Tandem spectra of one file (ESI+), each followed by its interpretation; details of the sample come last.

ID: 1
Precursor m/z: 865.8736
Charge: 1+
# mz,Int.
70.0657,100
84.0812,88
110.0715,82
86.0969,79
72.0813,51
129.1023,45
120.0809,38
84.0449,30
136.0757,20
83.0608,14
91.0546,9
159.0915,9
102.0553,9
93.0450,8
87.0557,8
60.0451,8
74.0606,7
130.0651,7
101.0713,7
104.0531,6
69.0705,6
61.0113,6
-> Fragments with one fitting formula: 159.0915 C10H11N2+, 130.0651 C9H8N+, 120.0809 C8H10N+, 110.0715 C5H8N3+, 102.0553 C4H8NO2+, 101.0713 C4H9N2O+, 93.0450 C5H5N2+, 91.0546 C7H7+, 87.0557 C3H7N2O+, 86.0969 C5H12N+, 84.0812 C5H10N+, 84.0449 C4H6NO+, 83.0608 C4H7N2+, 74.0606 C3H8NO+, 72.0813 C4H10N+, 70.0657 C4H8N+, 69.0705 C5H9+, 60.0451 C2H6NO+. Eluted at 5.8 min.

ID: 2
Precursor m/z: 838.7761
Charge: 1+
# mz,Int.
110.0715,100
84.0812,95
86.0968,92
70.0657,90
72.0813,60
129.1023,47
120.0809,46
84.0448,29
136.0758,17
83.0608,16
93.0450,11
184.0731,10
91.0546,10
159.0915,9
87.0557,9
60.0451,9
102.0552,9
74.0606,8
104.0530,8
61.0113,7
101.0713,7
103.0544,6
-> Fragments with one fitting formula: 159.0915 C10H11N2+, 120.0809 C8H10N+, 110.0715 C5H8N3+, 103.0544 C8H7+, 102.0552 C4H8NO2+, 101.0713 C4H9N2O+, 93.0450 C5H5N2+, 91.0546 C7H7+, 87.0557 C3H7N2O+, 86.0968 C5H12N+, 84.0812 C5H10N+, 84.0448 C4H6NO+, 83.0608 C4H7N2+, 74.0606 C3H8NO+, 72.0813 C4H10N+, 70.0657 C4H8N+, 60.0451 C2H6NO+. Eluted at 5.9 min.

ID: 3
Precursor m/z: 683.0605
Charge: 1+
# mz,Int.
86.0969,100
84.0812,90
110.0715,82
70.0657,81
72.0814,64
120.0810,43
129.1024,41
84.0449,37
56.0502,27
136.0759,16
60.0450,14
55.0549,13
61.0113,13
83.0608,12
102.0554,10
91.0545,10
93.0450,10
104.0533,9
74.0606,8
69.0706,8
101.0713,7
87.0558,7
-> Fragments with one fitting formula: 120.0810 C8H10N+, 110.0715 C5H8N3+, 102.0554 C4H8NO2+, 101.0713 C4H9N2O+, 93.0450 C5H5N2+, 91.0545 C7H7+, 87.0558 C3H7N2O+, 86.0969 C5H12N+, 84.0812 C5H10N+, 84.0449 C4H6NO+, 83.0608 C4H7N2+, 74.0606 C3H8NO+, 72.0814 C4H10N+, 70.0657 C4H8N+, 69.0706 C5H9+, 60.0450 C2H6NO+, 56.0502 C3H6N+, 55.0549 C4H7+. Eluted at 5.9 min.

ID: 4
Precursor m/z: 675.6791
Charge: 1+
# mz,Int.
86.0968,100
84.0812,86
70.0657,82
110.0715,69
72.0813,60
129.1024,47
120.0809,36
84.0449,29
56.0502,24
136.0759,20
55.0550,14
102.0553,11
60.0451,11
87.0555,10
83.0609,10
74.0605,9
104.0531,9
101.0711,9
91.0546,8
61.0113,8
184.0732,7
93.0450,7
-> Fragments with one fitting formula: 136.0759 C8H10NO+, 120.0809 C8H10N+, 110.0715 C5H8N3+, 102.0553 C4H8NO2+, 101.0711 C4H9N2O+, 93.0450 C5H5N2+, 91.0546 C7H7+, 87.0555 C3H7N2O+, 86.0968 C5H12N+, 84.0812 C5H10N+, 84.0449 C4H6NO+, 83.0609 C4H7N2+, 74.0605 C3H8NO+, 72.0813 C4H10N+, 70.0657 C4H8N+, 60.0451 C2H6NO+, 56.0502 C3H6N+, 55.0550 C4H7+. Eluted at 5.9 min.

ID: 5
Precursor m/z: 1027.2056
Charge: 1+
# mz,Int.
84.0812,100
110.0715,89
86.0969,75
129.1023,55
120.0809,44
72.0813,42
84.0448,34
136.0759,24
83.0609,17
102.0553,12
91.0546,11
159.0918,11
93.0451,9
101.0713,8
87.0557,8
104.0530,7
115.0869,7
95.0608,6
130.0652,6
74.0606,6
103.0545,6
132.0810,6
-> Fragments with one fitting formula: 159.0918 C10H11N2+, 132.0810 C9H10N+, 130.0652 C9H8N+, 120.0809 C8H10N+, 115.0869 C5H11N2O+, 110.0715 C5H8N3+, 103.0545 C8H7+, 102.0553 C4H8NO2+, 101.0713 C4H9N2O+, 95.0608 C5H7N2+, 93.0451 C5H5N2+, 91.0546 C7H7+, 87.0557 C3H7N2O+, 86.0969 C5H12N+, 84.0812 C5H10N+, 84.0448 C4H6NO+, 83.0609 C4H7N2+, 74.0606 C3H8NO+, 72.0813 C4H10N+. Eluted at 5.9 min.

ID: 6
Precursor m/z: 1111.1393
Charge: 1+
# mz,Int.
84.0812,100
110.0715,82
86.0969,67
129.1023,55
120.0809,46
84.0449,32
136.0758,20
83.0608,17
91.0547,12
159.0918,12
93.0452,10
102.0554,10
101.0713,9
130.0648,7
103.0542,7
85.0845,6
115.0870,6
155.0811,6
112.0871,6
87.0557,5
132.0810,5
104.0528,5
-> Fragments with one fitting formula: 159.0918 C10H11N2+, 132.0810 C9H10N+, 130.0648 C9H8N+, 120.0809 C8H10N+, 115.0870 C5H11N2O+, 112.0871 C5H10N3+, 110.0715 C5H8N3+, 103.0542 C8H7+, 102.0554 C4H8NO2+, 101.0713 C4H9N2O+, 93.0452 C5H5N2+, 91.0547 C7H7+, 87.0557 C3H7N2O+, 86.0969 C5H12N+, 84.0812 C5H10N+, 84.0449 C4H6NO+, 83.0608 C4H7N2+. Eluted at 5.9 min.

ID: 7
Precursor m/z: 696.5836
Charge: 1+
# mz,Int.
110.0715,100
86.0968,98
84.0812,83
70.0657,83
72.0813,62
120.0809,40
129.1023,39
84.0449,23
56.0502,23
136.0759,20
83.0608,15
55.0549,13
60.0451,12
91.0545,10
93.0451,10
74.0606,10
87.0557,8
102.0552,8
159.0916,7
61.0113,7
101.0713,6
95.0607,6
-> Fragments with one fitting formula: 159.0916 C10H11N2+, 120.0809 C8H10N+, 110.0715 C5H8N3+, 102.0552 C4H8NO2+, 101.0713 C4H9N2O+, 95.0607 C5H7N2+, 93.0451 C5H5N2+, 91.0545 C7H7+, 87.0557 C3H7N2O+, 86.0968 C5H12N+, 84.0812 C5H10N+, 84.0449 C4H6NO+, 83.0608 C4H7N2+, 74.0606 C3H8NO+, 72.0813 C4H10N+, 70.0657 C4H8N+, 60.0451 C2H6NO+, 56.0502 C3H6N+, 55.0549 C4H7+. Eluted at 5.9 min.

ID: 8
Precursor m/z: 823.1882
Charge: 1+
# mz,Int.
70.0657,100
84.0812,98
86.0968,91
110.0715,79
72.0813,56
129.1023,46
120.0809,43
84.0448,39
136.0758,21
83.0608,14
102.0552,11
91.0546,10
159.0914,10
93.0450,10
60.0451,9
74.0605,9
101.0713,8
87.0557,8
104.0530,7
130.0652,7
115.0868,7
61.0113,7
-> Fragments with one fitting formula: 159.0914 C10H11N2+, 130.0652 C9H8N+, 120.0809 C8H10N+, 115.0868 C5H11N2O+, 110.0715 C5H8N3+, 102.0552 C4H8NO2+, 101.0713 C4H9N2O+, 93.0450 C5H5N2+, 91.0546 C7H7+, 87.0557 C3H7N2O+, 86.0968 C5H12N+, 84.0812 C5H10N+, 84.0448 C4H6NO+, 83.0608 C4H7N2+, 74.0605 C3H8NO+, 72.0813 C4H10N+, 70.0657 C4H8N+, 60.0451 C2H6NO+. Eluted at 6.0 min.

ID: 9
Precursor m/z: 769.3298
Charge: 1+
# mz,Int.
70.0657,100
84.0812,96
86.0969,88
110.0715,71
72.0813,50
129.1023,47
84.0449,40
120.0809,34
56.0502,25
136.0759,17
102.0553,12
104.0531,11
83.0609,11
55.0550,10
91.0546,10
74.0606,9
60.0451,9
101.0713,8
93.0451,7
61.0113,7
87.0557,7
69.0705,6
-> Fragments with one fitting formula: 120.0809 C8H10N+, 110.0715 C5H8N3+, 102.0553 C4H8NO2+, 101.0713 C4H9N2O+, 93.0451 C5H5N2+, 91.0546 C7H7+, 87.0557 C3H7N2O+, 86.0969 C5H12N+, 84.0812 C5H10N+, 84.0449 C4H6NO+, 83.0609 C4H7N2+, 74.0606 C3H8NO+, 72.0813 C4H10N+, 70.0657 C4H8N+, 69.0705 C5H9+, 60.0451 C2H6NO+, 56.0502 C3H6N+, 55.0550 C4H7+. Eluted at 6.0 min.

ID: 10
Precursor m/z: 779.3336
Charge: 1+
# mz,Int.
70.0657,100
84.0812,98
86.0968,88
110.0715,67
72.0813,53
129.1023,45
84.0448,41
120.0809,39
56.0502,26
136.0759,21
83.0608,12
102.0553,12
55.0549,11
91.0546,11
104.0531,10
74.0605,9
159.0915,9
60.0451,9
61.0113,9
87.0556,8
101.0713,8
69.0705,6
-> Fragments with one fitting formula: 159.0915 C10H11N2+, 120.0809 C8H10N+, 110.0715 C5H8N3+, 102.0553 C4H8NO2+, 101.0713 C4H9N2O+, 91.0546 C7H7+, 87.0556 C3H7N2O+, 86.0968 C5H12N+, 84.0812 C5H10N+, 84.0448 C4H6NO+, 83.0608 C4H7N2+, 74.0605 C3H8NO+, 72.0813 C4H10N+, 70.0657 C4H8N+, 69.0705 C5H9+, 60.0451 C2H6NO+, 56.0502 C3H6N+, 55.0549 C4H7+. Eluted at 6.0 min.

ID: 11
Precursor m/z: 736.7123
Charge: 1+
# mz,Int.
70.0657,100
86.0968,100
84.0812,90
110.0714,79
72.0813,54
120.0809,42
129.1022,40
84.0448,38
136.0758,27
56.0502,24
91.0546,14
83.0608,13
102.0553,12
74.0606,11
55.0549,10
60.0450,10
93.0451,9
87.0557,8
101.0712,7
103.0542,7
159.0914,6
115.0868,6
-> Fragments with one fitting formula: 159.0914 C10H11N2+, 120.0809 C8H10N+, 115.0868 C5H11N2O+, 110.0714 C5H8N3+, 103.0542 C8H7+, 102.0553 C4H8NO2+, 101.0712 C4H9N2O+, 93.0451 C5H5N2+, 91.0546 C7H7+, 87.0557 C3H7N2O+, 86.0968 C5H12N+, 84.0812 C5H10N+, 84.0448 C4H6NO+, 83.0608 C4H7N2+, 74.0606 C3H8NO+, 72.0813 C4H10N+, 70.0657 C4H8N+, 60.0450 C2H6NO+, 56.0502 C3H6N+, 55.0549 C4H7+. Tentative formulas, best first: C47H94NO4+ 0.19. Eluted at 6.0 min.

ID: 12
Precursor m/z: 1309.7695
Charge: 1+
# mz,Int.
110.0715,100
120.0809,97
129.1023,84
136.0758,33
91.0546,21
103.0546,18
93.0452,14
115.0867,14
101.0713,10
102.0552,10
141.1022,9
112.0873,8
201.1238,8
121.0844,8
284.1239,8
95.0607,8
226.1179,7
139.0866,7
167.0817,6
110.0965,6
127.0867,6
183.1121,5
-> Fragments with one fitting formula: 120.0809 C8H10N+, 115.0867 C5H11N2O+, 112.0873 C5H10N3+, 110.0965 C7H12N+, 110.0715 C5H8N3+, 103.0546 C8H7+, 102.0552 C4H8NO2+, 101.0713 C4H9N2O+, 95.0607 C5H7N2+, 93.0452 C5H5N2+, 91.0546 C7H7+. Eluted at 6.0 min.

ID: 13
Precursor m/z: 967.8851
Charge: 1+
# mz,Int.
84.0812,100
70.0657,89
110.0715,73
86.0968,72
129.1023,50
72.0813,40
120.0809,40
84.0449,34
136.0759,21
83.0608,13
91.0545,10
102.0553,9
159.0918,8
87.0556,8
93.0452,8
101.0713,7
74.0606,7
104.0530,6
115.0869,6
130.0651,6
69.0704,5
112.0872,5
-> Fragments with one fitting formula: 159.0918 C10H11N2+, 130.0651 C9H8N+, 120.0809 C8H10N+, 115.0869 C5H11N2O+, 112.0872 C5H10N3+, 110.0715 C5H8N3+, 102.0553 C4H8NO2+, 101.0713 C4H9N2O+, 93.0452 C5H5N2+, 91.0545 C7H7+, 87.0556 C3H7N2O+, 86.0968 C5H12N+, 84.0812 C5H10N+, 84.0449 C4H6NO+, 83.0608 C4H7N2+, 74.0606 C3H8NO+, 72.0813 C4H10N+, 70.0657 C4H8N+, 69.0704 C5H9+. Eluted at 6.0 min.

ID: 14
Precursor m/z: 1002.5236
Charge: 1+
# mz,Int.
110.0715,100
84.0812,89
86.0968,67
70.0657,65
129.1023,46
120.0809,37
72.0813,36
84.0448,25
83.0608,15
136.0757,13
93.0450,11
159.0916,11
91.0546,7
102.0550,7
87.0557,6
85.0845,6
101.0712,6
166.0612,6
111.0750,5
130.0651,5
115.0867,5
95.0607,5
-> Fragments with one fitting formula: 159.0916 C10H11N2+, 130.0651 C9H8N+, 120.0809 C8H10N+, 115.0867 C5H11N2O+, 110.0715 C5H8N3+, 102.0550 C4H8NO2+, 101.0712 C4H9N2O+, 93.0450 C5H5N2+, 91.0546 C7H7+, 87.0557 C3H7N2O+, 86.0968 C5H12N+, 84.0812 C5H10N+, 84.0448 C4H6NO+, 83.0608 C4H7N2+, 72.0813 C4H10N+, 70.0657 C4H8N+. Eluted at 6.0 min.

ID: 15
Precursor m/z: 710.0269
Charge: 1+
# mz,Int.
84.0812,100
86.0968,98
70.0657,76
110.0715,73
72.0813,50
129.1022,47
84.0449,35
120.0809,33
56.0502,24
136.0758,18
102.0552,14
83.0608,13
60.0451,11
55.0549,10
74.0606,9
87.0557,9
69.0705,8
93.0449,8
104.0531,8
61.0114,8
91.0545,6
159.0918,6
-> Fragments with one fitting formula: 159.0918 C10H11N2+, 120.0809 C8H10N+, 110.0715 C5H8N3+, 102.0552 C4H8NO2+, 93.0449 C5H5N2+, 91.0545 C7H7+, 87.0557 C3H7N2O+, 86.0968 C5H12N+, 84.0812 C5H10N+, 84.0449 C4H6NO+, 83.0608 C4H7N2+, 74.0606 C3H8NO+, 72.0813 C4H10N+, 70.0657 C4H8N+, 69.0705 C5H9+, 60.0451 C2H6NO+, 56.0502 C3H6N+, 55.0549 C4H7+. Eluted at 6.0 min.

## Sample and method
Organism or sample type: Golden Syrian hamster
Acquired on: Q Exactive Plus
This injection: method: C8 column, positive mode, Q Exactive Plus; material: spleen; health: infected with Leishmania donovani; treatment: no antibiotics
Project: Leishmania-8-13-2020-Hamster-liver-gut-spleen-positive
